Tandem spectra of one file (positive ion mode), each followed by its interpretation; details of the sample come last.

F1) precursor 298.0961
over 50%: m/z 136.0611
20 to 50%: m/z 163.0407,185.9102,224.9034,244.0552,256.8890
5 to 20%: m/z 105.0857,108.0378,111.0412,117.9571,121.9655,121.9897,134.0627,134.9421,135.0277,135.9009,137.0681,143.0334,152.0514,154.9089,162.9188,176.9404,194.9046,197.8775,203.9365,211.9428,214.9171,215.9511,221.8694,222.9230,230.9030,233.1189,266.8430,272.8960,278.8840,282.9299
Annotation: Tentative composition C11H16N5O3S+. This scan alone may not settle the call. Some main peaks are unassigned, so the spectrum may be mixed. tR 2.3 min.

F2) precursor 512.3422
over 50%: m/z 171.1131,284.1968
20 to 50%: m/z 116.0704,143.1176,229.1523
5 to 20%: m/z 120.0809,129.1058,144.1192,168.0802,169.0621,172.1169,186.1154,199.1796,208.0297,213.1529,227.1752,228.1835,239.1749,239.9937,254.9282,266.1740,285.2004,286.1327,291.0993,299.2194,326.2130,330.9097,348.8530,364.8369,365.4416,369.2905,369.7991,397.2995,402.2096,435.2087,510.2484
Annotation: Likely formula C25H45N5O6 ([M+H]+, ion C25H46N5O6+). This scan alone may not settle the call. tR 3.6 min.
Peak formulas, by exact mass: 369.2905 C24H37N2O+; 299.2194 C17H31O4+; 284.1968 C14H26N3O3+; 239.1749 C13H23N2O2+; 229.1523 C11H21N2O3+; 228.1835 C10H22N5O+; 227.1752 C12H23N2O2+; 199.1796 C11H23N2O+; 171.1131 C8H15N2O2+; 169.0621 C7H9N2O3+; 168.0802 C12H10N+; 143.1176 C7H15N2O+; 120.0809 C8H10N+; 116.0704 C5H10NO2+

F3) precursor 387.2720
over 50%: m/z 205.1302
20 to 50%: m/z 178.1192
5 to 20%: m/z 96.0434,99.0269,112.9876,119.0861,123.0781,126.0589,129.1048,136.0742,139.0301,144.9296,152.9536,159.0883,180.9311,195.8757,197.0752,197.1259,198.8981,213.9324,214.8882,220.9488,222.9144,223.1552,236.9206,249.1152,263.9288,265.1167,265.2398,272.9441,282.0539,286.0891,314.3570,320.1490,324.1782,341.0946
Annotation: Composition C20H36N4NaO2+; not identified further. This scan alone may not settle the call. Some main peaks are unassigned, so the spectrum may be mixed. tR 3.7 min.

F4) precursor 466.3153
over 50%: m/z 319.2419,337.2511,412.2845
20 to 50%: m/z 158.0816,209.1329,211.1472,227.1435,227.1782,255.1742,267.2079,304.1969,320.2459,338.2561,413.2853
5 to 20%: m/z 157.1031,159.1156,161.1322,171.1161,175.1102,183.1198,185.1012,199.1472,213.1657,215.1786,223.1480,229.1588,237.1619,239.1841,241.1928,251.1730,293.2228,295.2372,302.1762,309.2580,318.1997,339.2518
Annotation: [M+H]+ of C26H43NO6; best candidate, uncertain: glycocholic acid, CC(CCC(=O)NCC(=O)O)C1CCC2C3C(O)CC4CC(O)CCC4(C)C3CC(O)C12C. Likely class: Steroids and steroid derivatives. tR 4.7 min.
Peak formulas, by exact mass: 412.2845 C26H38NO3+ (loss of 3 H2O); 339.2518 C20H35O4+; 337.2511 C24H33O+; 319.2419 C24H31+; 309.2580 C23H33+; 255.1742 C18H23O+; 241.1928 C18H25+; 237.1619 C18H21+; 229.1588 C16H21O+; 227.1782 C17H23+; 227.1435 C16H19O+; 223.1480 C17H19+; 215.1786 C16H23+; 213.1657 C16H21+; 211.1472 C16H19+; 209.1329 C16H17+; 199.1472 C15H19+; 175.1102 C12H15O+; 171.1161 C13H15+; 161.1322 C12H17+; 159.1156 C12H15+; 158.0816 C7H12NO3+
Ranked candidates for C26H43NO6 [M+H]+: glycocholic acid, CC(CCC(=O)NCC(=O)O)C1CCC2C3C(O)CC4CC(O)CCC4(C)C3CC(O)C12C (52%); CC(CCC(=O)NCC(=O)O)C1CCC2C3(O)CCC4CC(O)CCC4(C)C3CC(O)C12C (13%); CC(CCC(=O)NCC(=O)O)C1CCC2C3CC(O)C4CC(O)CCC4(C)C3CC(O)C12C (3%); not listed (32%)

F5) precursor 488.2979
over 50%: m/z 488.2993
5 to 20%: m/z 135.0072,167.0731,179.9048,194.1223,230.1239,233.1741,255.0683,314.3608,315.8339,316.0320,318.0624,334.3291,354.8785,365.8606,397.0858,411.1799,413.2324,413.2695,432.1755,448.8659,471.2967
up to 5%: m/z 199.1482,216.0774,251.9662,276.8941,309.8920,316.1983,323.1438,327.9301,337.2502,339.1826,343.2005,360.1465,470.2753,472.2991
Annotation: Tentative composition C26H43NNaO6+. This scan alone may not settle the call. tR 4.7 min.

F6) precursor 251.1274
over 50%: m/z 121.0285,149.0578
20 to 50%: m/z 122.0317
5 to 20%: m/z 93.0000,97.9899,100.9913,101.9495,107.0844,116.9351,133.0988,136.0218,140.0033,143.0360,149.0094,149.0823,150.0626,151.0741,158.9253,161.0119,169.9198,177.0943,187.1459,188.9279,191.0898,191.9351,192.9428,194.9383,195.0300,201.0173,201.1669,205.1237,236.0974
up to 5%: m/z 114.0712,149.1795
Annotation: Tentative composition C14H19O4+. Some main peaks are unassigned, so the spectrum may be mixed. tR 4.8 min.

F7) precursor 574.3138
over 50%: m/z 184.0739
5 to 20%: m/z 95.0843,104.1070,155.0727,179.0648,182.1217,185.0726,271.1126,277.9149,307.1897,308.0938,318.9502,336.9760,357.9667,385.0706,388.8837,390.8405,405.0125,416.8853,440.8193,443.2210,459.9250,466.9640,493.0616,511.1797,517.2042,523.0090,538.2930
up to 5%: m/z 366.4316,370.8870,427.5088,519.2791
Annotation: Tentative composition C28H49NO9P+. tR 4.8 min.
Peak formulas, by exact mass: 538.2930 C28H45NO7P+ (loss of 2 H2O); 443.2210 C22H36O7P+; 308.0938 C18H14NO4+; 307.1897 C18H27O4+; 271.1126 C20H15O+; 104.1070 C5H14NO+; 95.0843 C7H11+
Ranked candidates for C28H50NO10P [M+H-H2O]+: 2-(prostaglandin H2)-glycero-3-phosphocholine, CCCCCC(O)C=CC1C2CC(OO2)C1CC=CCCCC(=O)OC(CO)COP(=O)([O-])OCC[N+](C)(C)C (7%); 2-(prostaglandin E2)-glycero-3-phosphocholine, CCCCCC(O)C=CC1C(O)CC(=O)C1CC=CCCCC(=O)OC(CO)COP(=O)([O-])OCC[N+](C)(C)C (6%); not listed (87%)

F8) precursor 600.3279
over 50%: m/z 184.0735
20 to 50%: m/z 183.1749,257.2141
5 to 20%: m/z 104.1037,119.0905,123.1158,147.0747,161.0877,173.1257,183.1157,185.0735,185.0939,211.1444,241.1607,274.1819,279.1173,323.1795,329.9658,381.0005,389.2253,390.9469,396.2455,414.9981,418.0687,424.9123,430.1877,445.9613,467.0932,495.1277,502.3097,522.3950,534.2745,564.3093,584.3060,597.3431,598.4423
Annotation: Tentative composition C30H51NO9P+. tR 5.0 min.
Peak formulas, by exact mass: 564.3093 C30H47NO7P+ (loss of 2 H2O); 274.1819 C17H24NO2+; 241.1607 C17H21O+; 211.1444 C9H24O3P+; 183.1749 C12H23O+; 123.1158 C9H15+

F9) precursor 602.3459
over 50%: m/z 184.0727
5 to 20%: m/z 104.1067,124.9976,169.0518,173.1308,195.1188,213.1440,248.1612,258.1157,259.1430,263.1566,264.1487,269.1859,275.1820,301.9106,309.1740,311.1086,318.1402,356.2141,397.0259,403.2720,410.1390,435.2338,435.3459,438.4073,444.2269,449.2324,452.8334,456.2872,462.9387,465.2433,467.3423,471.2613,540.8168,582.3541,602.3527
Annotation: Tentatively the lipid PC 22:4;O (C30H52NO9P, [M+H]+). tR 5.1 min.
Peak formulas, by exact mass: 456.2872 C24H43NO5P+; 449.2324 C21H38O8P+; 435.3459 C27H47O4+; 311.1086 C22H15O2+; 269.1859 C12H30O4P+; 259.1430 C13H24O3P+; 195.1188 C15H15+; 184.0727 C5H15NO4P+; 173.1308 C13H17+; 104.1067 C5H14NO+

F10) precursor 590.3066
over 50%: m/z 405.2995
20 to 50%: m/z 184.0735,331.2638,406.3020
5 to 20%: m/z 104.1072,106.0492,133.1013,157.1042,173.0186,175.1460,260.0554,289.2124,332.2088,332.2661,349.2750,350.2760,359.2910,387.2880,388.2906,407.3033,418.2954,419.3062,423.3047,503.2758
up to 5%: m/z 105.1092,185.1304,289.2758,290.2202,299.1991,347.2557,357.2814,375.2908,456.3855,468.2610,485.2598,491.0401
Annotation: Probably PS 22:3, C28H48NO10P, as [M+H]+. tR 5.5 min.
Peak formulas, by exact mass: 503.2758 C25H44O8P+ (loss of C3H5NO2); 423.3047 C25H44O3P+; 418.2954 C25H40NO4+; 405.2995 C25H41O4+; 387.2880 C25H39O3+; 375.2908 C24H39O3+; 359.2910 C24H39O2+; 357.2814 C24H37O2+; 349.2750 C22H37O3+; 347.2557 C22H35O3+; 332.2088 C16H30NO6+; 331.2638 C22H35O2+; 175.1460 C13H19+; 133.1013 C10H13+; 106.0492 C3H8NO3+; 104.1072 C5H14NO+

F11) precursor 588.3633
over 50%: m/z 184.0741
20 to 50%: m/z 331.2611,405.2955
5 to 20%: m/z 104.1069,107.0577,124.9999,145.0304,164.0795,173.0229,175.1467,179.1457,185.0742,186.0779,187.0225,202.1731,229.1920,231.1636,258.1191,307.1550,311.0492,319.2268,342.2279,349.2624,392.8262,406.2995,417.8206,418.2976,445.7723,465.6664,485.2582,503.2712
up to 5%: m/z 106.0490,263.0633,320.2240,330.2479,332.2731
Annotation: Tentative composition C30H55NO8P+. tR 5.6 min.
Peak formulas, by exact mass: 503.2712 C25H44O8P+ (loss of C5H11N); 418.2976 C25H40NO4+; 342.2279 C18H32NO5+; 331.2611 C22H35O2+; 320.2240 C19H30NO3+; 319.2268 C20H31O3+; 307.1550 C17H23O5+; 175.1467 C13H19+; 124.9999 C2H6O4P+; 106.0490 C3H8NO3+; 104.1069 C5H14NO+

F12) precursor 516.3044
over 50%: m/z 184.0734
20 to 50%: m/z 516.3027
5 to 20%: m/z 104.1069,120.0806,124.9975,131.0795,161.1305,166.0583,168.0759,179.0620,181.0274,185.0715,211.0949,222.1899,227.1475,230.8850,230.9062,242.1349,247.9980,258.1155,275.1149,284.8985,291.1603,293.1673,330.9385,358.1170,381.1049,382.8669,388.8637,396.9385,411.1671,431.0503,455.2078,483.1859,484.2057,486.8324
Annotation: Tentatively the lipid LPC 18:4 (C26H46NO7P, [M+H]+). tR 5.6 min.
Peak formulas, by exact mass: 516.3027 C26H47NO7P+ (precursor); 291.1603 C17H23O4+; 247.9980 C7H7NO7P+; 211.0949 C11H15O4+; 184.0734 C5H15NO4P+; 120.0806 C8H10N+; 104.1069 C5H14NO+

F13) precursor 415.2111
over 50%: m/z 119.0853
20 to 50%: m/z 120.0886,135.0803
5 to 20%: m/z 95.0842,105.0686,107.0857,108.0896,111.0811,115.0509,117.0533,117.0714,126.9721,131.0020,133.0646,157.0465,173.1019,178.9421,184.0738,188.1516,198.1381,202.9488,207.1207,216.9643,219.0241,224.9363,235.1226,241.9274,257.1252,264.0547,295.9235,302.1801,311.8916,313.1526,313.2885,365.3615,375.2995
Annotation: Tentative composition C22H32NaO6+. tR 5.7 min.
Peak formulas, by exact mass: 207.1207 C9H19O5+; 157.0465 C5H10NaO4+; 135.0803 C9H11O+; 133.0646 C9H9O+; 119.0853 C9H11+; 117.0714 C9H9+; 117.0533 C5H9O3+; 111.0811 C7H11O+; 107.0857 C8H11+
Ranked candidates for C22H32O6 [M+Na]+: CC(=O)OC1(C)C(OC(=O)C2(C)OC2C)CCC2(C)CC(=O)C(=C(C)C)CC21 (21%); not listed (79%)

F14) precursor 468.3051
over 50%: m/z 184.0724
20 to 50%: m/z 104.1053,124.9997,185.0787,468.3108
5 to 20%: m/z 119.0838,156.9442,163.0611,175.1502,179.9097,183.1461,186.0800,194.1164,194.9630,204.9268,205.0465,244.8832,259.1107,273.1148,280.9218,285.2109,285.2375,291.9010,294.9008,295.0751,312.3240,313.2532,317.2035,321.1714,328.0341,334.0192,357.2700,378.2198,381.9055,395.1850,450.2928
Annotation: Tentative composition C22H47NO7P+. Likely class: Glycerophospholipids. tR 5.7 min.
Peak formulas, by exact mass: 468.3108 C22H47NO7P+ (precursor); 450.2928 C22H45NO6P+ (loss of H2O); 312.3240 C20H42NO+; 205.0465 C4H14O7P+; 194.1164 C11H16NO2+; 185.0787 C9H13O4+; 184.0724 C5H15NO4P+; 124.9997 C2H6O4P+; 119.0838 C9H11+; 104.1053 C5H14NO+

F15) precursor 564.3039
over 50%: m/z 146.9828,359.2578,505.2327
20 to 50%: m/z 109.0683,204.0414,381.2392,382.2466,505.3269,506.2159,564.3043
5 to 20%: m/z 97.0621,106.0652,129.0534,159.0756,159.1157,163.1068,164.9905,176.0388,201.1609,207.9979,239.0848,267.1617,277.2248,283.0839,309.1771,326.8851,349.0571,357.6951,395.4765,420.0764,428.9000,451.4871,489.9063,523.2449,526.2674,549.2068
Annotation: Probably LPC 20:5, C28H48NO7P, as [M+Na]+. This scan alone may not settle the call. tR 5.8 min.
Peak formulas, by exact mass: 564.3043 C28H48NNaO7P+ (precursor); 505.2327 C25H39NaO7P+ (loss of C3H9N); 207.9979 C3H8NNaO6P+; 106.0652 C7H8N+; 97.0621 C4H10NaO+

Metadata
Sample origin: Acropora yongei
Acquired on: maXis
Method: C18 UPLC, positive ESI, maXis Q-TOF
Extract: 70% methanol
Material: coral tissue extract
Dataset: Coral response to environmental and endogenous stimuli
